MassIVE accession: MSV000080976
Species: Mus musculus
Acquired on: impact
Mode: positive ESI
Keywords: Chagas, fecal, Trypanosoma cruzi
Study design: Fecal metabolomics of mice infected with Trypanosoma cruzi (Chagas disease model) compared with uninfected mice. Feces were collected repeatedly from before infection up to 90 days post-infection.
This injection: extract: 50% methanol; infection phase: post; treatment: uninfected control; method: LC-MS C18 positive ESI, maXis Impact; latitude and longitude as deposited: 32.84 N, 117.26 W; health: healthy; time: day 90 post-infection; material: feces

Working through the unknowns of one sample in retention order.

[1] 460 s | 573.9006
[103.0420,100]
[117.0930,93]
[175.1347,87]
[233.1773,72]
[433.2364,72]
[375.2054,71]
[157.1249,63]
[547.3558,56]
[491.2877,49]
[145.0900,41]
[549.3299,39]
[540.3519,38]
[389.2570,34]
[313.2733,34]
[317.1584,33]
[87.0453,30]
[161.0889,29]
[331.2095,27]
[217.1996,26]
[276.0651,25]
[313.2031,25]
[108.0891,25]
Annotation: No confident match or formula.

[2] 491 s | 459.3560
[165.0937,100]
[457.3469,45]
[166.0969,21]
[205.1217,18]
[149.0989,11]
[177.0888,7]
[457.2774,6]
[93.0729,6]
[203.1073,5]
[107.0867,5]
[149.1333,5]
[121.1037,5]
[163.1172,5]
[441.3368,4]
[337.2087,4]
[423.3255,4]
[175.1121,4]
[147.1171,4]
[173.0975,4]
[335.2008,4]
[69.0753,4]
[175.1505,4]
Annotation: Not annotated.

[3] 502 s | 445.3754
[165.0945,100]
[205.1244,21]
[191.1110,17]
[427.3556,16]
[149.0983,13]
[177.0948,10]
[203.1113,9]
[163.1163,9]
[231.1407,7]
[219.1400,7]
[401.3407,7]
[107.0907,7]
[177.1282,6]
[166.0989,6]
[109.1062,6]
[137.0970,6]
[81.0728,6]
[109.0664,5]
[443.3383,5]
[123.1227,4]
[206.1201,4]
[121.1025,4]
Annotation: Formula candidates: C26H53O3S+ (score 0.09, explains 72%).

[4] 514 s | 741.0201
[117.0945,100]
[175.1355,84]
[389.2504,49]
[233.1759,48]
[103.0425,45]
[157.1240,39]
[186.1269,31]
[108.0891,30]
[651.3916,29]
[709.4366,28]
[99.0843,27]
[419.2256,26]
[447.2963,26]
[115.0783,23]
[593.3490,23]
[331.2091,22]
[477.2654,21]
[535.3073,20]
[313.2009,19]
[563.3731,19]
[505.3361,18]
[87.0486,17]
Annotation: Unknown.

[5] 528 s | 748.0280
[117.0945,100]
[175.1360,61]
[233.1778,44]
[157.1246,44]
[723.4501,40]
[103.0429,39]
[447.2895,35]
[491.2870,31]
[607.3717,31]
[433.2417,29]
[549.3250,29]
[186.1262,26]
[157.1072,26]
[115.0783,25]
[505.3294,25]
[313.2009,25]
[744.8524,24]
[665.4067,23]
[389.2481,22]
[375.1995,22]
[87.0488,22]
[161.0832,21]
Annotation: No annotation.

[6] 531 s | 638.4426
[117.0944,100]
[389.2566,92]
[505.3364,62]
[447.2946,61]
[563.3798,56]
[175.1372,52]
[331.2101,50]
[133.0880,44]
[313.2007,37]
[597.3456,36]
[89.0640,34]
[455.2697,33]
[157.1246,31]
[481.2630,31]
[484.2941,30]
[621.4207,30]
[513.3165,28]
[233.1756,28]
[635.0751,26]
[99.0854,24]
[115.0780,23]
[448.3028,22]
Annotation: Losses from the precursor: NH3 to 621.4207.

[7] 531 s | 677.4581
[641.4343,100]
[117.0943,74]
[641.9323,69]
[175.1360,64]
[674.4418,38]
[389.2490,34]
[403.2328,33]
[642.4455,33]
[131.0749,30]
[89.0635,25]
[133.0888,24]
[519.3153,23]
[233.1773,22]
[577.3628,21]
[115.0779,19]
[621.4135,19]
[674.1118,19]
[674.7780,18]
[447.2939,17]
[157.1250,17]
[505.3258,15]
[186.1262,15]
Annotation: Losses from the precursor: 2 H2O to 641.4343.

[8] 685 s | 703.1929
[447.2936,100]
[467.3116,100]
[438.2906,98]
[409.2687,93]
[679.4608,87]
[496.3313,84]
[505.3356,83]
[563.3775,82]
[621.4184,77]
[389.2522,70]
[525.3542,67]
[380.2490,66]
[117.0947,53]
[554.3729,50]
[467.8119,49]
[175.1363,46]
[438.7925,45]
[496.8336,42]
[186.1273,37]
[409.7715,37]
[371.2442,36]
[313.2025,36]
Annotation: Not annotated.
